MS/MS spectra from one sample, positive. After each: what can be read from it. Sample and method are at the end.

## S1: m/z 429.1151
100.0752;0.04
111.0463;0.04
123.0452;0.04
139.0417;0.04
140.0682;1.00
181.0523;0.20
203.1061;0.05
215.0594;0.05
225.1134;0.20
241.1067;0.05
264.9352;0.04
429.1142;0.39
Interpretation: Best ion formula, uncertain: C17H26KO10+. This ion alone may not settle the call. Some main peaks are unassigned, so the spectrum may be mixed. Observed at 0.8 min.

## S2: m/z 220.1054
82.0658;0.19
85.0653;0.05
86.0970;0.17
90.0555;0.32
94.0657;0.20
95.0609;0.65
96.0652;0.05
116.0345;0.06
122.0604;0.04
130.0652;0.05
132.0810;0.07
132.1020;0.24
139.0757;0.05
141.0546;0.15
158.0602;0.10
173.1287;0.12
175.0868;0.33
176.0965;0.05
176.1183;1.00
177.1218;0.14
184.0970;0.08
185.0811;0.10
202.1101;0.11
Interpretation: By mass alone: 141.0546 C7H9O3+, 95.0609 C5H7N2+, 94.0657 C6H8N+, 90.0555 C3H8NO2+, 86.0970 C5H12N+, 85.0653 C5H9O+, 82.0658 C5H8N+. Often a marker: 86.0970 (leucine or isoleucine immonium); isomers are possible. Observed at 0.6 min.

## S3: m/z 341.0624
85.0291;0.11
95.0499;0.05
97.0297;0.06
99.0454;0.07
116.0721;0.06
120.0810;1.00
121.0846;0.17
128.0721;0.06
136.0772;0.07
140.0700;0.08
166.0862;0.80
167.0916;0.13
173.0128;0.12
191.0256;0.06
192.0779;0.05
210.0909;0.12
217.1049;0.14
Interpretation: By mass alone: 120.0810 C8H10N+, 85.0291 C4H5O2+. Often a marker: 120.0810 (phenylalanine immonium); isomers are possible. Observed at 0.6 min.

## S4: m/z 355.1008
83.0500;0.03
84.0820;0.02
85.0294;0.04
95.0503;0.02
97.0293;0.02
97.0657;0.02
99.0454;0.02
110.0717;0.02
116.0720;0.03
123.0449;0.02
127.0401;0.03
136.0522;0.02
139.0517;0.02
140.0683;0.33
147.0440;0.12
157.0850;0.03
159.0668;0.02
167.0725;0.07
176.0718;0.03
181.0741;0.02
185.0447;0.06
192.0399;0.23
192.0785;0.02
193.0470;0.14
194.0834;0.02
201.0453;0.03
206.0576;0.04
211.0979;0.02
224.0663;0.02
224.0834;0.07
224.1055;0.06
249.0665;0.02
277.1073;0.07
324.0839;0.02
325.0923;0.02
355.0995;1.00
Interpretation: By mass alone: 159.0668 C8H7N4+, 123.0449 C7H7O2+, 110.0717 C5H8N3+. Observed at 0.7 min.

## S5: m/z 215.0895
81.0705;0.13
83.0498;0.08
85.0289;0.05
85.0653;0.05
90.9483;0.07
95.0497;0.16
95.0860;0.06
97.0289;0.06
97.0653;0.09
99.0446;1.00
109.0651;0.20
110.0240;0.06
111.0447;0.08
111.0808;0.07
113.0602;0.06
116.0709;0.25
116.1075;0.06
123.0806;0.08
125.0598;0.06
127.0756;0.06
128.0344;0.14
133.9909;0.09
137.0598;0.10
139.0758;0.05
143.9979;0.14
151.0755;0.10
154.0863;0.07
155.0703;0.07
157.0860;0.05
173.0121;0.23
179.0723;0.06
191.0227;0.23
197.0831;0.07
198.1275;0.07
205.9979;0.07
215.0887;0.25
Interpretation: Best ion formula, uncertain: C8H16NaO5+. The call may need more than this one scan. Estimated probability 0.70. Observed at 0.5 min.
Annotated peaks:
  215.0887: precursor
  157.0860: C8H13O3+
  155.0703: C8H11O3+
  139.0758: C8H11O2+
  137.0598: C8H9O2+
  127.0756: C7H11O2+
  125.0598: C7H9O2+
  113.0602: C6H9O2+
  111.0808: C7H11O+
  111.0447: C6H7O2+
  109.0651: C7H9O+
  99.0446: C5H7O2+
  97.0653: C6H9O+
  97.0289: C5H5O2+
  95.0860: C7H11+
  95.0497: C6H7O+
  85.0653: C5H9O+
  85.0289: C4H5O2+
  83.0498: C5H7O+
  81.0705: C6H9+

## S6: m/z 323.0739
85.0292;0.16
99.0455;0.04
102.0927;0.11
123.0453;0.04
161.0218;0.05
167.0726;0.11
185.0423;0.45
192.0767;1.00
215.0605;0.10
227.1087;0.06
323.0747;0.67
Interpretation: Best ion formula, uncertain: C13H16NaO8+. Estimated probability 0.63. Observed at 0.8 min.
Annotated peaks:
  323.0747: precursor
  185.0423: C6H10NaO5+
  161.0218: C7H6NaO3+
  85.0292: C4H5O2+

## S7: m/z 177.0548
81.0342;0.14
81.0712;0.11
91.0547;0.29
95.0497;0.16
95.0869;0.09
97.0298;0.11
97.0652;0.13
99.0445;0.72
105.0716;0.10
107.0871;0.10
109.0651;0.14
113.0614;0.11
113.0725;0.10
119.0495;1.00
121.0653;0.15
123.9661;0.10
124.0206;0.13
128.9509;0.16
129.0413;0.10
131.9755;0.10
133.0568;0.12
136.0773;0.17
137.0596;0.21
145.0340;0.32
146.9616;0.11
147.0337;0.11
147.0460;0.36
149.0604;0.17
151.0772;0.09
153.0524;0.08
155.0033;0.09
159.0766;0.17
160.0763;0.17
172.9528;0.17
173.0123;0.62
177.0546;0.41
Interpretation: Best ion formula, uncertain: C10H9O3+. Observed at 0.5 min.

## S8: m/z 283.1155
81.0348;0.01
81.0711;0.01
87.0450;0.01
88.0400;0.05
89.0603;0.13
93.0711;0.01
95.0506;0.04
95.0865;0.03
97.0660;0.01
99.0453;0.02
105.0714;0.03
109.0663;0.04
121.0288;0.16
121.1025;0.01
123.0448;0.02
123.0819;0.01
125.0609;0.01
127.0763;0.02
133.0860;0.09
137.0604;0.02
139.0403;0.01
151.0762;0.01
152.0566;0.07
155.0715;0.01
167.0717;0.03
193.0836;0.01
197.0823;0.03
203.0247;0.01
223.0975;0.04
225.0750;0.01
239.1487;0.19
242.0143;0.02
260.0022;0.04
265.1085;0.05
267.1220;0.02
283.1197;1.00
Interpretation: By mass alone: 133.0860 C6H13O3+, 89.0603 C4H9O2+, 88.0400 C3H6NO2+. Often a marker: 133.0860 (polyethylene glycol unit), 89.0603 (polyethylene glycol unit); isomers are possible. Observed at 0.9 min.

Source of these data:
Organism: Homo sapiens
Acquired on: Q Exactive
Preparation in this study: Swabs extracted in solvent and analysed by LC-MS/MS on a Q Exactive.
Material: skin swab
Area: right
Data set: MS Group 3 through 3
